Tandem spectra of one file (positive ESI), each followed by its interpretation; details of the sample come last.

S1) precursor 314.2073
strong (>30%): 72.081 [C4H10N+] 86.097 [C5H12N+] 116.071 [C5H10NO2+] 171.149 [C9H19N2O+]
medium (5-30%): 70.065 [C4H8N+] 104.071 [C4H10NO2+] 132.102 [C6H14NO2+] 136.062 141.102 [C7H13N2O+] 187.108 [C8H15N2O3+] 199.144 [C10H19N2O2+] 201.123 [C9H17N2O3+] 215.139 [C10H19N2O3+]
weak (<5%): 232.118
Identity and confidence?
Tentatively Val-Val-Pro, CC(C)C(N)C(=O)NC(C(=O)N1CCCC1C(=O)O)C(C)C or a related isomer (C15H27N3O4, [M+H]+). Class: Carboxylic acids and derivatives. (p = 0.60). Eluted at 0.9 min.
Candidates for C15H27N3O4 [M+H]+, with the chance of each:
Val-Val-Pro, CC(C)C(N)C(=O)NC(C(=O)N1CCCC1C(=O)O)C(C)C: 60%
other: 40%

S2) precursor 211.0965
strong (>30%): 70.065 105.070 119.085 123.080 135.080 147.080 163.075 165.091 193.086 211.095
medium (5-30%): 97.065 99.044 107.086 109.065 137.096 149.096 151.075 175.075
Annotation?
Losses from the precursor: H2O to 193.086, 2 H2O to 175.075, CH2O2 to 165.091, CH2O2 + H2O to 147.080. Fragments with one fitting formula: 165.091 C10H13O2+, 151.075 C9H11O2+, 149.096 C10H13O+, 137.096 C9H13O+, 135.080 C9H11O+, 123.080 C8H11O+, 119.085 C9H11+, 109.065 C7H9O+, 107.086 C8H11+, 105.070 C8H9+, 99.044 C5H7O2+, 97.065 C6H9O+, 70.065 C4H8N+. Possible markers: 70.065 (proline immonium). Eluted at 0.9 min.

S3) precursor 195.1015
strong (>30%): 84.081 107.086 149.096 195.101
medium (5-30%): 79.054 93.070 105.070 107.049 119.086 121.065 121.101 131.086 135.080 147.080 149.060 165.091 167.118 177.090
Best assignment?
Losses from the precursor: H2O to 177.090, CH2O2 to 149.096, C2H4O2 to 135.080, CH2O2 + H2O to 131.086. Fragments with one fitting formula: 165.091 C10H13O2+, 149.096 C10H13O+, 147.080 C10H11O+, 135.080 C9H11O+, 131.086 C10H11+, 121.065 C8H9O+, 119.086 C9H11+, 107.086 C8H11+, 107.049 C7H7O+, 105.070 C8H9+, 93.070 C7H9+, 84.081 C5H10N+, 79.054 C6H7+. Possible markers: 84.081 (lysine or pipecolate immonium). Eluted at 1.1 min.

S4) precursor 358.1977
strong (>30%): 70.065 [C4H8N+] 86.097 [C5H12N+] 116.071 [C5H10NO2+] 215.139 [C10H19N2O3+]
medium (5-30%): 102.055 [C4H8NO2+] 129.102 [C6H13N2O+] 169.134 [C9H17N2O+] 227.102 [C10H15N2O4+] 243.134 [C11H19N2O4+] 245.113 [C10H17N2O5+]
weak (<5%): 84.045 [C4H6NO+] 130.105 358.197 [C16H28N3O6+ precursor]
What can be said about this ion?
Tentatively Ile-Glu-Pro, CCC(C)C(N)C(=O)NC(CCC(=O)O)C(=O)N1CCCC1C(=O)O or a related isomer (C16H27N3O6, [M+H]+). Class: Carboxylic acids and derivatives. (p = 0.52). Eluted at 1.0 min.
Candidates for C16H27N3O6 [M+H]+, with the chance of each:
Ile-Glu-Pro, CCC(C)C(N)C(=O)NC(CCC(=O)O)C(=O)N1CCCC1C(=O)O: 26%
Leu-Glu-Pro, CC(C)CC(N)C(=O)NC(CCC(=O)O)C(=O)N1CCCC1C(=O)O: 8%
other: 66%

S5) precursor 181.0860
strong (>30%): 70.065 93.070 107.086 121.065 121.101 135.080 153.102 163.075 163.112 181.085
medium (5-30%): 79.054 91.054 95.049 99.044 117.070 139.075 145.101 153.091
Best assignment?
Losses from the precursor: H2O to 163.075, CH2O2 to 135.080, C2H4O2 to 121.065, C2H2O3 to 107.086. Fragments with one fitting formula: 139.075 C8H11O2+, 135.080 C9H11O+, 121.065 C8H9O+, 117.070 C9H9+, 107.086 C8H11+, 99.044 C5H7O2+, 95.049 C6H7O+, 93.070 C7H9+, 91.054 C7H7+, 79.054 C6H7+, 70.065 C4H8N+. Possible markers: 70.065 (proline immonium). Eluted at 1.0 min.

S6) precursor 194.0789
strong (>30%): 123.005 [C4H4NaO3+] 135.044 [C8H7O2+] 194.079 [C8H13NNaO3+ precursor]
medium (5-30%): 58.066 [C3H8N+] 82.065 [C5H8N+] 94.063 [C4H9NNa+] 105.070 [C8H9+]
weak (<5%): 107.049 [C7H7O+]
What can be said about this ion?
Tentative composition C8H13NNaO3+. Another ion of the same compound would help confirm this. (p = 0.83). Eluted at 1.1 min.

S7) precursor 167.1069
strong (>30%): 93.070 [C7H9+] 107.086 [C8H11+] 121.065 [C8H9O+] 121.084 121.101 149.096 [C10H13O+] 167.107 [C10H15O2+ precursor]
medium (5-30%): 79.054 [C6H7+] 81.070 [C6H9+] 83.049 [C5H7O+] 95.086 [C7H11+] 107.049 [C7H7O+] 109.065 [C7H9O+] 123.081 [C8H11O+] 125.060 [C7H9O2+] 125.096 [C8H13O+] 139.075 [C8H11O2+] 149.060
Annotation?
Ion C10H15O2+, likely [M+H]+ of C10H14O2; structure open. (p = 0.72). Eluted at 1.0 min.

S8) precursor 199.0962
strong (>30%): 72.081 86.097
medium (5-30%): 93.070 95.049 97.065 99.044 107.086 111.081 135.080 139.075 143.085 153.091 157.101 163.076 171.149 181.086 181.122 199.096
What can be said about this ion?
Losses from the precursor: H2O to 181.086, CH2O2 to 153.091, CH2O2 + H2O to 135.080. Fragments with one fitting formula: 153.091 C9H13O2+, 139.075 C8H11O2+, 135.080 C9H11O+, 111.081 C7H11O+, 107.086 C8H11+, 99.044 C5H7O2+, 97.065 C6H9O+, 95.049 C6H7O+, 93.070 C7H9+. Eluted at 0.9 min.

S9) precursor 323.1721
strong (>30%): 70.065 [C4H8N+] 112.087 [C5H10N3+]
medium (5-30%): 323.173 [C15H23N4O4+ precursor]
What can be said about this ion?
Ion C15H23N4O4+, likely [M+H]+ of C15H22N4O4; structure open. (p = 0.80). Eluted at 1.1 min.

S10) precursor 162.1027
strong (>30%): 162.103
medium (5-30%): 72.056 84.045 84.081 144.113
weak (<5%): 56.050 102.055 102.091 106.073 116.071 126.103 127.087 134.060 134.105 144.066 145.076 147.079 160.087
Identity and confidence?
Tentative composition C9H12N3+. Another ion of the same compound would help confirm this. Eluted at 0.9 min.

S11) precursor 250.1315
strong (>30%): 70.065 [C4H8N+]
medium (5-30%): 250.132 [C11H21KN3O+ precursor]
Best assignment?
Tentative composition C11H21KN3O+. Another ion of the same compound would help confirm this. (p = 0.53). Eluted at 1.1 min.

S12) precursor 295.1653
strong (>30%): 86.097 [C5H12N+] 120.081 [C8H10N+]
medium (5-30%): 84.045 [C4H6NO+] 136.076 [C8H10NO+] 166.086 [C9H12NO2+] 182.081 [C9H12NO3+] 231.113 [C13H15N2O2+] 277.118
weak (<5%): 69.070 [C5H9+] 165.055 [C9H9O3+]
Identity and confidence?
Tentatively H-Leu-Tyr-OH, CC(C)CC(N)C(=O)NC(Cc1ccc(O)cc1)C(=O)O or a related isomer (C15H22N2O4, [M+H]+). Class: Carboxylic acids and derivatives. (p = 0.56). Eluted at 1.1 min.
Candidates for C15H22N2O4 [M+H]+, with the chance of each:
H-Leu-Tyr-OH, CC(C)CC(N)C(=O)NC(Cc1ccc(O)cc1)C(=O)O: 56%
Ile-Tyr, CCC(C)C(N)C(=O)NC(Cc1ccc(O)cc1)C(=O)O: 11%
other: 33%

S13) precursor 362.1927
strong (>30%): 86.097 [C5H12N+] 132.102 [C6H14NO2+]
medium (5-30%): 70.065 [C4H8N+] 74.060 [C3H8NO+] 84.045 [C4H6NO+] 102.055 [C4H8NO2+] 120.065 [C4H10NO3+] 140.070 [C7H10NO2+] 144.066 [C6H10NO3+] 162.076 [C6H12NO4+] 173.128 [C8H17N2O2+] 185.092 [C8H13N2O3+] 187.144 [C9H19N2O2+] 197.129 [C10H17N2O2+] 203.102 [C8H15N2O4+] 215.139 [C10H19N2O3+] 231.097 [C9H15N2O5+] 249.109 [C9H17N2O6+]
Which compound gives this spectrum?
Tentatively Glu-Thr-Ile, CCC(C)C(NC(=O)C(NC(=O)C(N)CCC(=O)O)C(C)O)C(=O)O or a related isomer (C15H27N3O7, [M+H]+). (p = 0.50). Eluted at 1.0 min.

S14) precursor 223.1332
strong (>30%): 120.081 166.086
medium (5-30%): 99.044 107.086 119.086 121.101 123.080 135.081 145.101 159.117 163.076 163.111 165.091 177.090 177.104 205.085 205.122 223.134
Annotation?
Losses from the precursor: H2O to 205.122. Fragments with one fitting formula: 166.086 C9H12NO2+, 165.091 C10H13O2+, 163.111 C11H15O+, 159.117 C12H15+, 145.101 C11H13+, 135.081 C9H11O+, 123.080 C8H11O+, 119.086 C9H11+, 107.086 C8H11+, 99.044 C5H7O2+. Eluted at 1.0 min.

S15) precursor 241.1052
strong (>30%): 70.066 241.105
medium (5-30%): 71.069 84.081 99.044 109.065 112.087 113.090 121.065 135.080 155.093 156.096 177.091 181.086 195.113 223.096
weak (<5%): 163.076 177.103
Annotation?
Losses from the precursor: H2O to 223.096. Fragments with one fitting formula: 155.093 C6H11N4O+, 135.080 C9H11O+, 121.065 C8H9O+, 112.087 C5H10N3+, 109.065 C7H9O+, 99.044 C5H7O2+, 84.081 C5H10N+, 70.066 C4H8N+. Possible markers: 84.081 (lysine or pipecolate immonium), 70.066 (proline immonium). Eluted at 0.9 min.

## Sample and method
Source given for the study: environmental samples
Instrument: Q Exactive
Method: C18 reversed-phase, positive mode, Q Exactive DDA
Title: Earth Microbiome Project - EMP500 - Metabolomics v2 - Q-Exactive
